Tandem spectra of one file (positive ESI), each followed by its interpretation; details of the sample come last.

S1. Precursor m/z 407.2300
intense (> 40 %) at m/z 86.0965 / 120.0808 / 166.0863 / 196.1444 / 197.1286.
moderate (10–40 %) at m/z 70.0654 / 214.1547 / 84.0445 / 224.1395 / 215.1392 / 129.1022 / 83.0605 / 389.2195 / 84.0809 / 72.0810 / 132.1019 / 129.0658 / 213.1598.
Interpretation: Tentatively Gln-Ile-Phe, CCC(C)C(NC(=O)C(N)CCC(N)=O)C(=O)NC(Cc1ccccc1)C(=O)O or a related isomer (C20H30N4O5, [M+H]+). Confidence 0.52. RT = 2.5 min.
Possible structures for C20H30N4O5 [M+H]+ (probability): Gln-Ile-Phe, CCC(C)C(NC(=O)C(N)CCC(N)=O)C(=O)NC(Cc1ccccc1)C(=O)O 26% | Gln-Leu-Phe, CC(C)CC(NC(=O)C(N)CCC(N)=O)C(=O)NC(Cc1ccccc1)C(=O)O 8% | not listed 66%

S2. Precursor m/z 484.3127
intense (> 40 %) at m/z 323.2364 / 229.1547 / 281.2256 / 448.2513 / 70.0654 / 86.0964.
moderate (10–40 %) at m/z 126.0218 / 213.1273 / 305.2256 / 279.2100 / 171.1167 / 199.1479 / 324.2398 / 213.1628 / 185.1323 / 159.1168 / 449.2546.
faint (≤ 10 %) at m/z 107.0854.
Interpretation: Likely formula C23H41N5O6 ([M+H]+, ion C23H42N5O6+). A better scan would help confirm this. Confidence 0.72. RT = 2.6 min

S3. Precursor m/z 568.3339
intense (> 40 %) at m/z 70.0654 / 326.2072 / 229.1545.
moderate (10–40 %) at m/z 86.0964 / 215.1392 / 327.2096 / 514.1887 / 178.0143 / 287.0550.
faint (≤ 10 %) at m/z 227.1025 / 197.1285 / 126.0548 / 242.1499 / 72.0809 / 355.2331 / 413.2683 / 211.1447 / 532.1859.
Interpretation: Tentatively CCC(C)C(NC(=O)C1CCCN1C(=O)C(N)CCC(=O)O)C(=O)N1CCCC1C(=O)NC(CC(C)C)C(=O)O or a related isomer (C27H45N5O8, [M+H]+). Confidence 0.52. RT = 2.6 min

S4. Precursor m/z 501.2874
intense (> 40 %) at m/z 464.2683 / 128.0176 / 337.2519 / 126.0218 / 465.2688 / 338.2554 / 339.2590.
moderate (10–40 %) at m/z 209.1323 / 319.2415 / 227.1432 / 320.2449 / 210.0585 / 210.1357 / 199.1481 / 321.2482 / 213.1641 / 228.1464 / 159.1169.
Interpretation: Low-mass fragments fit 159.1169 C12H15+. RT = 2.6 min

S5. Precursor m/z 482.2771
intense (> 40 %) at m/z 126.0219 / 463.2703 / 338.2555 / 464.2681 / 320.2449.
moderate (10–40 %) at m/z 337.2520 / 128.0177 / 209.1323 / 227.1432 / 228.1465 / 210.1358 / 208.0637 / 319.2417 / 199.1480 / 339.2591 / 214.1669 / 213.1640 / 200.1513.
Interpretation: Neutral losses: H2O to 464.2681. RT = 2.6 min

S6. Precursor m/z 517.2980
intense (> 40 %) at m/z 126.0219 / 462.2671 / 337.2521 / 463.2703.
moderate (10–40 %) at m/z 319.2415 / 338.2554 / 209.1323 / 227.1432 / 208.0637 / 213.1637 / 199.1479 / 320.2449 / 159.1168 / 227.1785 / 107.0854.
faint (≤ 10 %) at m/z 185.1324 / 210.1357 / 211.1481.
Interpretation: Tentative composition C22H41N6O8+. This spectrum alone may not be enough to confirm it. Confidence 0.64. RT = 2.7 min

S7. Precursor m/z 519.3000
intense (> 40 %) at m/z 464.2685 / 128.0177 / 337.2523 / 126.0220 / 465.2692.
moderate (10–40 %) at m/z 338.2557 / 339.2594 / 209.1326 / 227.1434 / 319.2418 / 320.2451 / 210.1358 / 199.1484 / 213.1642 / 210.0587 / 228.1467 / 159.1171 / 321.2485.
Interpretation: Low-mass fragments fit 159.1171 C12H15+. RT = 2.7 min

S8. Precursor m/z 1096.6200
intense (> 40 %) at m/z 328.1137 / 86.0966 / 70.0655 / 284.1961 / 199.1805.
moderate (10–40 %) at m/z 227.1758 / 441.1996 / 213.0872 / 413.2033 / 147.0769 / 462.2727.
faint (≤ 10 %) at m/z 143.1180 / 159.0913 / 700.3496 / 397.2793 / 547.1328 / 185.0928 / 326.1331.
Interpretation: Low-mass fragments fit 159.0913 C10H11N2+, 143.1180 C7H15N2O+, 86.0966 C5H12N+, 70.0655 C4H8N+. RT = 2.7 min

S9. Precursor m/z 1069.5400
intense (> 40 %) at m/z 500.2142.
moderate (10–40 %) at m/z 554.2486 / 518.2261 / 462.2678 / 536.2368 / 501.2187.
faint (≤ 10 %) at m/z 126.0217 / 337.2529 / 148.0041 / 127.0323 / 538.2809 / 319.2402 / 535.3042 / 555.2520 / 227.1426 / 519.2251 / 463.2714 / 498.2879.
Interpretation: Tentative composition C52H90KN2O14S2+. This ion alone may not settle the call. Confidence 0.80. RT = 2.8 min

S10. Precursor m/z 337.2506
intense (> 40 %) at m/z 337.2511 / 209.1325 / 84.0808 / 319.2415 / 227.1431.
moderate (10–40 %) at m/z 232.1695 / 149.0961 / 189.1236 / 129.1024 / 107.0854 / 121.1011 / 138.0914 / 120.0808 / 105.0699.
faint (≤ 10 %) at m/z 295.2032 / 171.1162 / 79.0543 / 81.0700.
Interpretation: Neutral losses: H2O to 319.2415, C3H6 to 295.2032. Low-mass fragments fit 171.1162 C13H15+, 149.0961 C10H13O+, 129.1024 C6H13N2O+, 121.1011 C9H13+, 120.0808 C8H10N+, 107.0854 C8H11+, 105.0699 C8H9+, 84.0808 C5H10N+. RT = 2.8 min

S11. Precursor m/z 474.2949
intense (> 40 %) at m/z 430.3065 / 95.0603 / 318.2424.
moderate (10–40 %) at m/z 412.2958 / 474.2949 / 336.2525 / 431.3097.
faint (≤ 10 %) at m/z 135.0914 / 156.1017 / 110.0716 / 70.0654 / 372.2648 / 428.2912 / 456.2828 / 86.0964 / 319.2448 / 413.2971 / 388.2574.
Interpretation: Candidate ion formulas, none certain: C26H40N3O5+ (score 0.80, explains 89%). If right, neutral C26H39N3O5, [M+H]+. Assuming C26H40N3O5+: assigned ions: 430.3065 C25H40N3O3+, 95.0603 C5H7N2+. Neutral losses: CO2 to 430.3065. RT = 2.9 min

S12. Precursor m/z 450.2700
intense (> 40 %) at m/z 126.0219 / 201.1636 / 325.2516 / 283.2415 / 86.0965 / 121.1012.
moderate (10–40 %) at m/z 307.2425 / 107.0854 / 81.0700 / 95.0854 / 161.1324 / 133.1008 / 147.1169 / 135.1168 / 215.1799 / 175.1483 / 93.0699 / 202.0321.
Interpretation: Low-mass fragments fit 161.1324 C12H17+, 147.1169 C11H15+, 133.1008 C10H13+, 121.1012 C9H13+, 107.0854 C8H11+, 95.0854 C7H11+, 86.0965 C5H12N+, 81.0700 C6H9+. RT = 2.9 min

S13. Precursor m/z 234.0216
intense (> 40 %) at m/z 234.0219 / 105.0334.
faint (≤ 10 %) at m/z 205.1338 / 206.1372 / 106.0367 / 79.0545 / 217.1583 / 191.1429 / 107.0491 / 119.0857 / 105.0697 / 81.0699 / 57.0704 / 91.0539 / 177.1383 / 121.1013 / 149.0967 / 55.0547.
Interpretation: Tentative composition C11H8NO3S+. Confidence 0.57. RT = 2.9 min

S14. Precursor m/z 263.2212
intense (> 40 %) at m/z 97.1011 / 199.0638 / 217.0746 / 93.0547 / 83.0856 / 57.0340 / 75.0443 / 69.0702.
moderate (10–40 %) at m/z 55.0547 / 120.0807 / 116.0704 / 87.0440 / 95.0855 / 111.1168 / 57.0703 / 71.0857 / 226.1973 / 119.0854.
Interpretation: Low-mass fragments fit 120.0807 C8H10N+, 93.0547 C3H9O3+, 75.0443 C3H7O2+, 71.0857 C5H11+, 57.0703 C4H9+, 57.0340 C3H5O+, 55.0547 C4H7+. RT = 3.0 min

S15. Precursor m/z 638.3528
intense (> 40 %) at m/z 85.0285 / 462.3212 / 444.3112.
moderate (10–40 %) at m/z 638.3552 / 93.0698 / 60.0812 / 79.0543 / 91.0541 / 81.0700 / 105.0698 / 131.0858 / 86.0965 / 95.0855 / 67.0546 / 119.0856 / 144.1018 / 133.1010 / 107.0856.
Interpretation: Main product ions: 462.3212 C27H44NO5+, 444.3112 C27H42NO4+, 85.0285 C4H5O2+. Likely formula C33H51NO11 ([M+H]+, ion C33H52NO11+). Confidence 0.86. RT = 3.0 min

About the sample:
Source given for the study: environmental samples
Mass spectrometer: Q Exactive
Preparation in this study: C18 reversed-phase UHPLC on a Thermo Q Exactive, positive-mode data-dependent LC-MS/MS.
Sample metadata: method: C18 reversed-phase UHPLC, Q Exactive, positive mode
Project: EMP 500 Metabolomics
